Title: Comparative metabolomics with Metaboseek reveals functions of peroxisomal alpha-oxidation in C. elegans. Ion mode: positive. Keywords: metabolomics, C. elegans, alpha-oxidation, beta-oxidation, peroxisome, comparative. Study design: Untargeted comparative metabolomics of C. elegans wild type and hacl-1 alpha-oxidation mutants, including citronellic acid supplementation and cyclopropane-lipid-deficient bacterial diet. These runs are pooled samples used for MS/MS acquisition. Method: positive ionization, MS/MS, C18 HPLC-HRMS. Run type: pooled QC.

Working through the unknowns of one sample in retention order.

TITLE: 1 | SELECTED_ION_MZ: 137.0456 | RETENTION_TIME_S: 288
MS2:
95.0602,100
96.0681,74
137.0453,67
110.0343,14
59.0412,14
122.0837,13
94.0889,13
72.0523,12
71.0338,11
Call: Best ion formula, uncertain: C5H5N4O+.

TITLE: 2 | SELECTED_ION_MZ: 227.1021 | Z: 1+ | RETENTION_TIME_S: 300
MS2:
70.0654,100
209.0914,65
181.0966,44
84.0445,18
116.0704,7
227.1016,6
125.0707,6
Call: Tentatively Cyclo(Pro-Glu), O=C(O)CCC1NC(=O)C2CCCN2C1=O or a related isomer (C10H14N2O4, [M+H]+). Likely class: Carboxylic acids and derivatives. Estimated probability 0.69.
Peak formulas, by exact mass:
- m/z 70.0654 C4H8N+ (loss of C6H7NO4)
- m/z 84.0445 C4H6NO+ (loss of C6H9NO3)
- m/z 116.0704 C5H10NO2+ (loss of C5H5NO2)
- m/z 125.0707 C6H9N2O+ (loss of C4H6O3)
- m/z 181.0966 C9H13N2O2+ (loss of CH2O2)
- m/z 209.0914 C10H13N2O3+ (loss of H2O)
- m/z 227.1016 C10H15N2O4+ (precursor)
Candidates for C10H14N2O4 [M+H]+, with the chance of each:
- Cyclo(Pro-Glu), O=C(O)CCC1NC(=O)C2CCCN2C1=O 69%
- other 31%

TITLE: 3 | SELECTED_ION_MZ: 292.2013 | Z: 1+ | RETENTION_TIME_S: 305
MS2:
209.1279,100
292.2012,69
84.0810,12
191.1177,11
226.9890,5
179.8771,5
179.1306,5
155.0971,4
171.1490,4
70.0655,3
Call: Likely formula C16H25N3O2 ([M+H]+, ion C16H26N3O2+). Estimated probability 0.71.
Peak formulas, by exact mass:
- m/z 84.0810 C5H10N+
- m/z 191.1177 C11H15N2O+ (loss of C5H11NO)
- m/z 209.1279 C11H17N2O2+ (loss of C5H9N)
- m/z 292.2012 C16H26N3O2+ (precursor)

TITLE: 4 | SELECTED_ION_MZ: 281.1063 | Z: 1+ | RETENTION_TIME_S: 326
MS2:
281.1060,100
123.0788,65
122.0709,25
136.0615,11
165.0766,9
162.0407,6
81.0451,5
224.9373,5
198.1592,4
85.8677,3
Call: [M+H]+ of C12H16N4O2S; best candidate, uncertain: Cc1ncc(Cn2c(C)c(CCO)sc2=O)c(N)n1. Estimated probability 0.63.
Peak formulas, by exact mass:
- m/z 81.0451 C4H5N2+
- m/z 122.0709 C6H8N3+ (loss of C6H9NO2S)
- m/z 123.0788 C6H9N3+•
- m/z 165.0766 C7H9N4O+ (loss of C5H8OS)
- m/z 281.1060 C12H17N4O2S+ (precursor)
Candidates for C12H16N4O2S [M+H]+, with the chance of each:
- Cc1ncc(Cn2c(C)c(CCO)sc2=O)c(N)n1 63%
- other 37%

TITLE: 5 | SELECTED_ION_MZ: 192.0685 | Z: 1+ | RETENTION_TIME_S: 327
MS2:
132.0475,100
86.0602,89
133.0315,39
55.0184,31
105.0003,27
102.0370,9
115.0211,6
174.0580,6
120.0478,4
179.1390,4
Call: Likely 3-(2-acetamidoethylsulfanyl)propanoic acid, CC(=O)NCCSCCC(=O)O (C7H13NO3S, [M+H]+). Likely class: Carboxylic acids and derivatives. Estimated probability 0.72.
Peak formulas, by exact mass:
- m/z 55.0184 C3H3O+ (loss of C4H11NO2S)
- m/z 86.0602 C4H8NO+ (loss of C3H6O2S)
- m/z 102.0370 C4H8NS+ (loss of C3H6O3)
- m/z 105.0003 C3H5O2S+ (loss of C4H9NO)
- m/z 115.0211 C5H7OS+ (loss of C2H7NO2)
- m/z 120.0478 C4H10NOS+ (loss of C3H4O2)
- m/z 132.0475 C5H10NOS+ (loss of C2H4O2)
- m/z 133.0315 C5H9O2S+ (loss of C2H5NO)
- m/z 174.0580 C7H12NO2S+ (loss of H2O)
Candidates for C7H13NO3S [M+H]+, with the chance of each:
- 3-(2-acetamidoethylsulfanyl)propanoic acid, CC(=O)NCCSCCC(=O)O 72%
- other 28%

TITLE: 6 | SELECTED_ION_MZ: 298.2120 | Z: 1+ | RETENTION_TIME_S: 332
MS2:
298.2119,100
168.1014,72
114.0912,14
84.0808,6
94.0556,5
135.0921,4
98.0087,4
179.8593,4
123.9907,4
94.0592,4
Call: Best ion formula, uncertain: C15H28N3O3+. Estimated probability 0.61.
Peak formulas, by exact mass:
- m/z 84.0808 C5H10N+
- m/z 114.0912 C6H12NO+ (loss of C9H16N2O2)
- m/z 135.0921 C8H11N2+ (loss of C7H17NO3)
- m/z 168.1014 C9H14NO2+ (loss of C6H14N2O)
- m/z 298.2119 C15H28N3O3+ (precursor)

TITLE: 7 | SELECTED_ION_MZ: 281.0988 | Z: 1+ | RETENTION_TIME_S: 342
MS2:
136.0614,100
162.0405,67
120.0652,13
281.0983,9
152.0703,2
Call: [M+H]+ of C10H12N6O4; best candidate, uncertain: 3-hydroxy-2-(7H-purin-6-ylcarbamoylamino)butanoic acid, CC(O)C(NC(=O)Nc1ncnc2nc[nH]c12)C(=O)O. Estimated probability 0.66.
Peak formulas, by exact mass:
- m/z 120.0652 C4H10NO3+ (loss of C6H3N5O)
- m/z 136.0614 C5H6N5+ (loss of C5H7NO4)
- m/z 162.0405 C6H4N5O+ (loss of C4H9NO3)
- m/z 281.0983 C10H13N6O4+ (precursor)
Candidates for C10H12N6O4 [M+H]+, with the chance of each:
- 3-hydroxy-2-(7H-purin-6-ylcarbamoylamino)butanoic acid, CC(O)C(NC(=O)Nc1ncnc2nc[nH]c12)C(=O)O 66%
- other 34%

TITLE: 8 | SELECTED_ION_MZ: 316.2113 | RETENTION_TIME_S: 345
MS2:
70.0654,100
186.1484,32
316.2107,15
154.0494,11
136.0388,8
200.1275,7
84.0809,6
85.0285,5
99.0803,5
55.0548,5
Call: Likely formula C16H29NO5 ([M+H]+, ion C16H30NO5+). Estimated probability 0.83.
Peak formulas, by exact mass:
- m/z 55.0548 C4H7+
- m/z 70.0654 C4H8N+
- m/z 84.0809 C5H10N+
- m/z 85.0285 C4H5O2+
- m/z 99.0803 C6H11O+
- m/z 136.0388 C7H6NO2+ (loss of C9H24O3)
- m/z 154.0494 C7H8NO3+ (loss of C9H22O2)
- m/z 186.1484 C10H20NO2+ (loss of C6H10O3)
- m/z 200.1275 C10H18NO3+ (loss of C6H12O2)
- m/z 316.2107 C16H30NO5+ (precursor)
